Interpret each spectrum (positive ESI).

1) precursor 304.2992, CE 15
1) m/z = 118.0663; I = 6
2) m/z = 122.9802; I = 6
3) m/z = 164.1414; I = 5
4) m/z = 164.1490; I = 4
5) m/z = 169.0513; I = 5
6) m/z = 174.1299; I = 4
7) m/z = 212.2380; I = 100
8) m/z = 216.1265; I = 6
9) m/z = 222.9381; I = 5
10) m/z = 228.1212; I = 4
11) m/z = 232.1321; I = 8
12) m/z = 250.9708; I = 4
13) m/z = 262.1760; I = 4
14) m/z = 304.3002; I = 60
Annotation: [M]+ of C21H38N; a weak lead is Benzododecinium, CCCCCCCCCCCC[N+](C)(C)Cc1ccccc1 or something close to it. Likely class: Benzene and substituted derivatives. Confidence 0.55. RT = 2.0 min.
Candidates for C21H38N [M]+, with the chance of each: Benzododecinium, CCCCCCCCCCCC[N+](C)(C)Cc1ccccc1, p=34% | none of these, p=66%
Peak assignments: 212.2380 C14H30N+ | 304.3002 C21H38N+ (precursor)

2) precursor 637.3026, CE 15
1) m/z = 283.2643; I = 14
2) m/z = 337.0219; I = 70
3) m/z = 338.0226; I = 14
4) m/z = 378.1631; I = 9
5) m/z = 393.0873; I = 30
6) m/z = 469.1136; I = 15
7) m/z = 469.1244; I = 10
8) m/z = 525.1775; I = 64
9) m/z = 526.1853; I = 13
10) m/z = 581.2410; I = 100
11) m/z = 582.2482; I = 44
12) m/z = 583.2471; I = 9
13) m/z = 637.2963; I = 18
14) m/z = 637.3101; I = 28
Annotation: Tentative composition C33H51O8P2+. RT = 1.6 min

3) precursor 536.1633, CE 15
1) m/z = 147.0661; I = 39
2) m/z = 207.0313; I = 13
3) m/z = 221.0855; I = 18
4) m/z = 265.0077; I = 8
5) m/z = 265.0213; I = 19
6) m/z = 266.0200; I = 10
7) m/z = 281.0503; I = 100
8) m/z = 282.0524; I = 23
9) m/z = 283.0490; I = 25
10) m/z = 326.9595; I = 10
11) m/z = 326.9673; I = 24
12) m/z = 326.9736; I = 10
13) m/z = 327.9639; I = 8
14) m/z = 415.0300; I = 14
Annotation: Likely siloxane background ion. Confidence 0.95. RT = 0.5 min

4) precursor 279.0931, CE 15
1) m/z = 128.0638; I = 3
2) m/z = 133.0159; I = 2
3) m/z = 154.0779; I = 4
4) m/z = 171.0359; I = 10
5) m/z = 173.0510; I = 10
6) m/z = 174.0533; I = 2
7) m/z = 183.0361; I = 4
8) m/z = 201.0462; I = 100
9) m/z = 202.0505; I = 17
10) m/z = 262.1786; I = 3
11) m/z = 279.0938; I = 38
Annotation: [M+H]+ of C18H15OP; best candidate, uncertain: Triphenylphosphine oxide, O=P(c1ccccc1)(c1ccccc1)c1ccccc1. Likely class: Benzene and substituted derivatives. A better scan would help confirm this. Confidence 0.70. RT = 2.3 min.
Candidates for C18H15OP [M+H]+, with the chance of each: Triphenylphosphine oxide, O=P(c1ccccc1)(c1ccccc1)c1ccccc1, p=70% | none of these, p=30%
Peak assignments: 201.0462 C12H10OP+ | 279.0938 C18H16OP+ (precursor)

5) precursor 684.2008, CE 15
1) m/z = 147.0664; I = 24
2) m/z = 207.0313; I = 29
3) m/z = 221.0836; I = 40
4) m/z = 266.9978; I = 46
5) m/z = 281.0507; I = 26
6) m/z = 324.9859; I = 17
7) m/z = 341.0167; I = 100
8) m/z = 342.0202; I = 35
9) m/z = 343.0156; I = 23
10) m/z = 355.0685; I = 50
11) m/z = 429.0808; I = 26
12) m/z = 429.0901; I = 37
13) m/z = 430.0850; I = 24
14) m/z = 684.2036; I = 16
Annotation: By mass alone: 147.0664 C7H7N4+. No formula scored well. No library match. RT = 1.2 min

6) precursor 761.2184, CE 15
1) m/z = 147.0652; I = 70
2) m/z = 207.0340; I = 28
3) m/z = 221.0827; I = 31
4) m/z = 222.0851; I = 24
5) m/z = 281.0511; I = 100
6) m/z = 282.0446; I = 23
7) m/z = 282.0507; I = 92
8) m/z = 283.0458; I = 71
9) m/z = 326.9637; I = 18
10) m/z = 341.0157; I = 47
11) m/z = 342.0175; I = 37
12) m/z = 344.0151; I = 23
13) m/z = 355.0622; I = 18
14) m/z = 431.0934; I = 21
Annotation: Likely siloxane background ion. A better scan would help confirm this. Confidence 0.93. The spectrum may be mixed. RT = 0.7 min

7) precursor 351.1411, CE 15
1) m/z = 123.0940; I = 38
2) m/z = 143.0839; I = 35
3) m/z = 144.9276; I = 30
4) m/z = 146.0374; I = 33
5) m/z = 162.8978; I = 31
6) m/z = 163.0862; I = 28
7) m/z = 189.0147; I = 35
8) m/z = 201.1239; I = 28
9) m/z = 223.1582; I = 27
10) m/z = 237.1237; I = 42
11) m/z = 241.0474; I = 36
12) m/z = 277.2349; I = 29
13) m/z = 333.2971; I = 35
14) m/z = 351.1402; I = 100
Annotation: By mass alone: 163.0862 C9H11N2O+. No formula scored well. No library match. RT = 2.5 min

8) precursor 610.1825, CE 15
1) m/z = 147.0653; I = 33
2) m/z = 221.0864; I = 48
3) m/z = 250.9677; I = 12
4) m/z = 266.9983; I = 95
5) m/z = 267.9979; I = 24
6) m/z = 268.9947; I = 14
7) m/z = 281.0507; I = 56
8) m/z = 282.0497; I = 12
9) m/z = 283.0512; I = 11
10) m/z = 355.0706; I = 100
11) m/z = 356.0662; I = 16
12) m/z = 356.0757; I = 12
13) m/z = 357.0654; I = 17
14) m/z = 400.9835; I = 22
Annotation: By mass alone: 147.0653 C6H11O4+. No formula scored well. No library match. RT = 0.4 min

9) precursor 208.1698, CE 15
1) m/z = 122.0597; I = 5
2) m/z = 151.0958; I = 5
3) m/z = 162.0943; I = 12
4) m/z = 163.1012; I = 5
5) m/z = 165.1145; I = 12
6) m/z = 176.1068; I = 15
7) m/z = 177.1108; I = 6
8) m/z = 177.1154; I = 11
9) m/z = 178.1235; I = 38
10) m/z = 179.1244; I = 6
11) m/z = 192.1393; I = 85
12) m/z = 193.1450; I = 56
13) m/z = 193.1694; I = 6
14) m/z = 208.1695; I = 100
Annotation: Tentative composition C13H22NO+. A better scan would help confirm this. Confidence 0.81. RT = 1.2 min.
Peak assignments: 122.0597 C7H8NO+ | 165.1145 C10H15NO+• | 178.1235 C11H16NO+ | 192.1393 C12H18NO+ | 208.1695 C13H22NO+ (precursor)

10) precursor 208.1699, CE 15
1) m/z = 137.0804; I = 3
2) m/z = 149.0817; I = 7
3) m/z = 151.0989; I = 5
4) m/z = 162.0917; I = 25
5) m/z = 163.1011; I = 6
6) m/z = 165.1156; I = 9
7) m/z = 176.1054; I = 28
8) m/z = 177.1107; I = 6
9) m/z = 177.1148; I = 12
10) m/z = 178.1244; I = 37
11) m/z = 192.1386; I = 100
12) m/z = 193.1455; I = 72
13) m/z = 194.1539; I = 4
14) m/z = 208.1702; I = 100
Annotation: Tentative composition C13H22NO+. Confidence 0.57. RT = 0.1 min.
Candidates for C13H21NO [M+H]+, with the chance of each: CC(C)(C)c1ccc(O)c(C(C)(C)C)n1 (in silico), p=13% | none of these, p=87%
Peak assignments: 192.1386 C12H18NO+ | 193.1455 C12H19NO+• | 194.1539 C12H20NO+ | 208.1702 C13H22NO+ (precursor)

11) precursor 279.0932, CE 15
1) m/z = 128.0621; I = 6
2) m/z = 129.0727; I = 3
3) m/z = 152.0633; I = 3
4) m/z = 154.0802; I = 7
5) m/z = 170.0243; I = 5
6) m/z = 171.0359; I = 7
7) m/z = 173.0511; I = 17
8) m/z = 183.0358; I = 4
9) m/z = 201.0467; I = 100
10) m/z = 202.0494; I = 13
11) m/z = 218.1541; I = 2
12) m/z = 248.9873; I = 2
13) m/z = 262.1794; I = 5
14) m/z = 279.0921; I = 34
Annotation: [M+H]+ of C18H15OP; best candidate, uncertain: Triphenylphosphine oxide, O=P(c1ccccc1)(c1ccccc1)c1ccccc1. Likely class: Benzene and substituted derivatives. A better scan would help confirm this. Confidence 0.70. RT = 0.4 min.
Candidates for C18H15OP [M+H]+, with the chance of each: Triphenylphosphine oxide, O=P(c1ccccc1)(c1ccccc1)c1ccccc1, p=70% | none of these, p=30%
Peak assignments: 201.0467 C12H10OP+ | 279.0921 C18H16OP+ (precursor)

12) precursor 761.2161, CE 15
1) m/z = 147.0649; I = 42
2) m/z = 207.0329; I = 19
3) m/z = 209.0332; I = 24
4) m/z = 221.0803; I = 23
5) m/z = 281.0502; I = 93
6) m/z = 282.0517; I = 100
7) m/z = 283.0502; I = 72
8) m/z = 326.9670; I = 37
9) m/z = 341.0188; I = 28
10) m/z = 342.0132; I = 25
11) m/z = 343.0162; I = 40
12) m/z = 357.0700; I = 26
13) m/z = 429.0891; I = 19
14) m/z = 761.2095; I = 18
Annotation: Likely siloxane background ion. A better scan would help confirm this. Confidence 0.93. The spectrum may be mixed. RT = 2.5 min

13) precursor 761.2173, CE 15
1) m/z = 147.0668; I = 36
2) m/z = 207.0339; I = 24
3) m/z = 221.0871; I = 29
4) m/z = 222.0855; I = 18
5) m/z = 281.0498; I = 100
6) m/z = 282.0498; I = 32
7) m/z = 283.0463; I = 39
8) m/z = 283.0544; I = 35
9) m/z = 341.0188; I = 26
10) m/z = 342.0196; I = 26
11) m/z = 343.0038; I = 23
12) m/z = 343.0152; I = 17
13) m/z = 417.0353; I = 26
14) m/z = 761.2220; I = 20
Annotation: Likely siloxane background ion. A better scan would help confirm this. Confidence 0.93. The spectrum may be mixed. RT = 1.0 min

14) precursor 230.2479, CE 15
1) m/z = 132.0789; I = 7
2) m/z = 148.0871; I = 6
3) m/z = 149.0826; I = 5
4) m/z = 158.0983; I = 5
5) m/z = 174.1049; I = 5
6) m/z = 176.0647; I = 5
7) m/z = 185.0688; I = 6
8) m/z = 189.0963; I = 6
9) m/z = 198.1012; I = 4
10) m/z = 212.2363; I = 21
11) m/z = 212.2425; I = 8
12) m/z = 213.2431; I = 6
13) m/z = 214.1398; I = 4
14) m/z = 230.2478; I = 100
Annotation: Tentative composition C14H32NO+. A better scan would help confirm this. RT = 1.9 min

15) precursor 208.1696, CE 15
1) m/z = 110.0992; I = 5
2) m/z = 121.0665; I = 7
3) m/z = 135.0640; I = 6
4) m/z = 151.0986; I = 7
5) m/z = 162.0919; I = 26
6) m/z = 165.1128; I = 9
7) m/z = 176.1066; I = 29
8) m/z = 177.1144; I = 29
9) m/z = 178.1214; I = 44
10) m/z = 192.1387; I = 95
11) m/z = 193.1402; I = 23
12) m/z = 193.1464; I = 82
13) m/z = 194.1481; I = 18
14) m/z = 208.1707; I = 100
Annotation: Ion C13H22NO+, likely [M+H]+ of C13H21NO; structure open. A better scan would help confirm this. Confidence 0.80. RT = 2.6 min.
Peak assignments: 192.1387 C12H18NO+ | 193.1464 C12H19NO+• | 208.1707 C13H22NO+ (precursor)

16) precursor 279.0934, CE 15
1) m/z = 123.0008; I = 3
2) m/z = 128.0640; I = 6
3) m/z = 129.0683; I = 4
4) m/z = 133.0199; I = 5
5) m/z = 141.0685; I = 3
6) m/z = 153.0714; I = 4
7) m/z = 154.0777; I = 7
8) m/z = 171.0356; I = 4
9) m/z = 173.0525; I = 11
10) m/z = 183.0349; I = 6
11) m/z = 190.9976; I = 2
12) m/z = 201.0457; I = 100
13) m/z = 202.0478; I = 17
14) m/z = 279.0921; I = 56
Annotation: [M+H]+ of C18H15OP; best candidate, uncertain: Triphenylphosphine oxide, O=P(c1ccccc1)(c1ccccc1)c1ccccc1. A better scan would help confirm this. Confidence 0.58. RT = 1.2 min.
Candidates for C18H15OP [M+H]+, with the chance of each: Triphenylphosphine oxide, O=P(c1ccccc1)(c1ccccc1)c1ccccc1, p=58% | none of these, p=42%
Peak assignments: 201.0457 C12H10OP+ | 279.0921 C18H16OP+ (precursor)

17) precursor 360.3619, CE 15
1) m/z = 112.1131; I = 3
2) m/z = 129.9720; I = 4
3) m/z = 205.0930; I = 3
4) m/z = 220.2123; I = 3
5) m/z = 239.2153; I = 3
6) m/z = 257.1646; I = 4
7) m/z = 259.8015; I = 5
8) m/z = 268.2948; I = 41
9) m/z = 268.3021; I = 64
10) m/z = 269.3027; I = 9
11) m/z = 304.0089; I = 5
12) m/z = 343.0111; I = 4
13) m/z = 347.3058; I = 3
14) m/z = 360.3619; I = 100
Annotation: Tentative composition C25H46N+. RT = 0.4 min

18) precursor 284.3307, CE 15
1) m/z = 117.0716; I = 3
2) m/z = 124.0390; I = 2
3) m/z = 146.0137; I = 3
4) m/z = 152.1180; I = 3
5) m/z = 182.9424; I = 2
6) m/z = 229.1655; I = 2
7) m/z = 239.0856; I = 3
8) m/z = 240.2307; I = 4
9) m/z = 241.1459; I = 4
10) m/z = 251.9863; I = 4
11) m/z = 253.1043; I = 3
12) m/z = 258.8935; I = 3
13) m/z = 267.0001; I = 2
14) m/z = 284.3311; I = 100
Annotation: Tentative composition C19H42N+. RT = 0.2 min

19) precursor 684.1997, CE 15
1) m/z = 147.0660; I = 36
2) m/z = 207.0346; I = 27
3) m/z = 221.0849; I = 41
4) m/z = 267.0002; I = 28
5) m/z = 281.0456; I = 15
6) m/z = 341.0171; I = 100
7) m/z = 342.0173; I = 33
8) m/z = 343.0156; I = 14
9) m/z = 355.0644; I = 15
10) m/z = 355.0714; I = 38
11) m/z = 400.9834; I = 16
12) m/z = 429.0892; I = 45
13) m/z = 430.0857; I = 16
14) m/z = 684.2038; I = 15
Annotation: Likely siloxane background ion. A better scan would help confirm this. Confidence 0.93. RT = 1.8 min

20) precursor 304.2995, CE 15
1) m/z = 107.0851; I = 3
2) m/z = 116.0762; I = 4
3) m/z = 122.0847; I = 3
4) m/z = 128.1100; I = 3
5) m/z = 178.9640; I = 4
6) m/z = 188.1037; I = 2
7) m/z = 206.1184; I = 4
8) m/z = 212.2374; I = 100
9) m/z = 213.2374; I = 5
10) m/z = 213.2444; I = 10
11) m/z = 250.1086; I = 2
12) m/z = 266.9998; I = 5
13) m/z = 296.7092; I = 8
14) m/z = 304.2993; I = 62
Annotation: [M]+ of C21H38N; a weak lead is Benzododecinium, CCCCCCCCCCCC[N+](C)(C)Cc1ccccc1 or something close to it. Likely class: Benzene and substituted derivatives. Confidence 0.69. RT = 1.4 min.
Candidates for C21H38N [M]+, with the chance of each: Benzododecinium, CCCCCCCCCCCC[N+](C)(C)Cc1ccccc1, p=34% | none of these, p=66%
Peak assignments: 212.2374 C14H30N+ | 304.2993 C21H38N+ (precursor)

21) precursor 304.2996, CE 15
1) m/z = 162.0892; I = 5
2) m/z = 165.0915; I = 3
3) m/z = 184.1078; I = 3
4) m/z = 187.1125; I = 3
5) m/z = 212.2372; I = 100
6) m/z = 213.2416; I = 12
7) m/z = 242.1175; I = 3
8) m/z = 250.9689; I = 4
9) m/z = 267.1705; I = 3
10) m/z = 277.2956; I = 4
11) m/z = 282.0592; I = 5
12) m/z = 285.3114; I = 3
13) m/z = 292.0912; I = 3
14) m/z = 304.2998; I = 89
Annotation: [M]+ of C21H38N; a weak lead is Benzododecinium, CCCCCCCCCCCC[N+](C)(C)Cc1ccccc1 or something close to it. Likely class: Benzene and substituted derivatives. Confidence 0.62. RT = 0.3 min.
Candidates for C21H38N [M]+, with the chance of each: Benzododecinium, CCCCCCCCCCCC[N+](C)(C)Cc1ccccc1, p=34% | none of these, p=66%
Peak assignments: 212.2372 C14H30N+ | 304.2998 C21H38N+ (precursor)

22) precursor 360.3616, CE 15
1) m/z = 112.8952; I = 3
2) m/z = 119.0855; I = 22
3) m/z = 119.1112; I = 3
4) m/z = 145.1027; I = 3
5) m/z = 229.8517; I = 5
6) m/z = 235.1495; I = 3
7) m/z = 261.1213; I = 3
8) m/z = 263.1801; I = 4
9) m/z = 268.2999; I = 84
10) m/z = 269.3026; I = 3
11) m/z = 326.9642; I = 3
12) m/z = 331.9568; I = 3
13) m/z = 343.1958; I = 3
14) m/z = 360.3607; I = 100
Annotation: [M]+ of C25H46N; a weak lead is Cetalkonium, CCCCCCCCCCCCCCCC[N+](C)(C)Cc1ccccc1 or something close to it. Likely class: Benzene and substituted derivatives. Confidence 0.57. RT = 1.8 min.
Candidates for C25H46N [M]+, with the chance of each: Cetalkonium, CCCCCCCCCCCCCCCC[N+](C)(C)Cc1ccccc1, p=57% | none of these, p=43%
Peak assignments: 119.0855 C9H11+ | 268.2999 C18H38N+ | 360.3607 C25H46N+ (precursor)

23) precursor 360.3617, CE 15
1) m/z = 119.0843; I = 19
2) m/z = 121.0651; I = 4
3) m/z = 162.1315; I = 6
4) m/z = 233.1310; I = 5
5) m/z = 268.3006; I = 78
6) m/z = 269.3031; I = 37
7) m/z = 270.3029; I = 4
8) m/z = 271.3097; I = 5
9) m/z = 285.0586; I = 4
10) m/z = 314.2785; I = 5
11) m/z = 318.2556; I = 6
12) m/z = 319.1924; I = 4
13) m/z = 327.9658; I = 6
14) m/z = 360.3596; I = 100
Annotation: [M]+ of C25H46N; a weak lead is Cetalkonium, CCCCCCCCCCCCCCCC[N+](C)(C)Cc1ccccc1 or something close to it. Likely class: Benzene and substituted derivatives. Confidence 0.57. RT = 0.7 min.
Candidates for C25H46N [M]+, with the chance of each: Cetalkonium, CCCCCCCCCCCCCCCC[N+](C)(C)Cc1ccccc1, p=57% | none of these, p=43%
Peak assignments: 268.3006 C18H38N+ | 360.3596 C25H46N+ (precursor)

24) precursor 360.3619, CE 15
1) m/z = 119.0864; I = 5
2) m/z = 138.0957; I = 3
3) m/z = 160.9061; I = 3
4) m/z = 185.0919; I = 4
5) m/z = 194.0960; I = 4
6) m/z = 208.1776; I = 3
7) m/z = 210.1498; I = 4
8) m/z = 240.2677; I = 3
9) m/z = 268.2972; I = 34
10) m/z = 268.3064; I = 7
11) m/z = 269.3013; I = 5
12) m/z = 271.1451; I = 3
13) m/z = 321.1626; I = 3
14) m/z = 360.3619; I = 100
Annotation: Composition C25H46N+; not identified further. RT = 1.0 min

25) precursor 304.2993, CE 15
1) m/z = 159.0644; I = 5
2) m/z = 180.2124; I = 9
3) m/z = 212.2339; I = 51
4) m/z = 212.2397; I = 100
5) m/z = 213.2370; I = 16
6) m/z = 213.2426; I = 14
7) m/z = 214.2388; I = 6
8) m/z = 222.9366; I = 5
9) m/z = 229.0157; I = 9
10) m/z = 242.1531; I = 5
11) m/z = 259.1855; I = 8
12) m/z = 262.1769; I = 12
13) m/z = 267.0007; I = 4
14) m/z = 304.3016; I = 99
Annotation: Tentative composition C21H38N+. Some main peaks are unassigned, so the spectrum may be mixed. RT = 2.5 min

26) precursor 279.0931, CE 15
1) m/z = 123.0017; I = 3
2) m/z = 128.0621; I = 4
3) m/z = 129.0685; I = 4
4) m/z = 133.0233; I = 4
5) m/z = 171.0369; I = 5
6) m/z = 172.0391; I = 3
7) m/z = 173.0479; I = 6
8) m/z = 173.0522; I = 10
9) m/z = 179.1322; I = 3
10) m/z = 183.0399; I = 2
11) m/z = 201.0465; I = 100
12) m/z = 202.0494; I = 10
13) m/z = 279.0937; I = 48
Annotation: [M+H]+ of C18H15OP; best candidate, uncertain: Triphenylphosphine oxide, O=P(c1ccccc1)(c1ccccc1)c1ccccc1. Likely class: Benzene and substituted derivatives. A better scan would help confirm this. Confidence 0.70. RT = 0.9 min.
Candidates for C18H15OP [M+H]+, with the chance of each: Triphenylphosphine oxide, O=P(c1ccccc1)(c1ccccc1)c1ccccc1, p=70% | none of these, p=30%
Peak assignments: 201.0465 C12H10OP+ | 279.0937 C18H16OP+ (precursor)

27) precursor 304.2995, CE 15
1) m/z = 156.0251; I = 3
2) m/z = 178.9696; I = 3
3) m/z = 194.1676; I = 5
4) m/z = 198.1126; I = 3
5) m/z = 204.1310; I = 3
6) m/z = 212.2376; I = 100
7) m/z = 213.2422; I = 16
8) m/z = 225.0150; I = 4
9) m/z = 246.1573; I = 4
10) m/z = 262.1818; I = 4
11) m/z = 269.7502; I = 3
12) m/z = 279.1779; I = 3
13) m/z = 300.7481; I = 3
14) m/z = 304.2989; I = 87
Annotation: [M]+ of C21H38N; a weak lead is Benzododecinium, CCCCCCCCCCCC[N+](C)(C)Cc1ccccc1 or something close to it. Likely class: Benzene and substituted derivatives. Confidence 0.69. RT = 0.9 min.
Candidates for C21H38N [M]+, with the chance of each: Benzododecinium, CCCCCCCCCCCC[N+](C)(C)Cc1ccccc1, p=34% | none of these, p=66%
Peak assignments: 212.2376 C14H30N+ | 304.2989 C21H38N+ (precursor)

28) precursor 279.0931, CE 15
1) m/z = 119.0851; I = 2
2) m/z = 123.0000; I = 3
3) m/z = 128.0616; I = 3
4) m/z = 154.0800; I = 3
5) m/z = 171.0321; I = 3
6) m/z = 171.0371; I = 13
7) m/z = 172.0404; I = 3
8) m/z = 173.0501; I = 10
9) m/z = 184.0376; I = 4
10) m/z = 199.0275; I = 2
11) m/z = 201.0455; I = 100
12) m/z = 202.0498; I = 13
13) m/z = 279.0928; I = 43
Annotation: Composition C18H16OP+; not identified further. A better scan would help confirm this. RT = 2.6 min

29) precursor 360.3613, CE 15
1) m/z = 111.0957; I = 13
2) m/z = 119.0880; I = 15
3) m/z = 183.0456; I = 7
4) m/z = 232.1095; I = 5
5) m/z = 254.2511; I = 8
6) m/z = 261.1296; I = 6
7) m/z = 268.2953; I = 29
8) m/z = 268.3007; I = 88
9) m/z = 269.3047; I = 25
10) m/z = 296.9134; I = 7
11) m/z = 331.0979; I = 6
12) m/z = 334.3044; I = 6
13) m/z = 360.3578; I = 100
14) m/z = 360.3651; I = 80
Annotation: [M]+ of C25H46N; a weak lead is Cetalkonium, CCCCCCCCCCCCCCCC[N+](C)(C)Cc1ccccc1 or something close to it. Likely class: Benzene and substituted derivatives. A better scan would help confirm this. Confidence 0.58. RT = 2.1 min.
Candidates for C25H46N [M]+, with the chance of each: Cetalkonium, CCCCCCCCCCCCCCCC[N+](C)(C)Cc1ccccc1, p=58% | benzyl-diethyl-tetradecylazanium, CCCCCCCCCCCCCC[N+](CC)(CC)Cc1ccccc1, p=3% | none of these, p=39%
Peak assignments: 268.3007 C18H38N+ | 360.3651 C25H46N+ (precursor)

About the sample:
Mass spectrometer: Waters SYNAPT G2-S
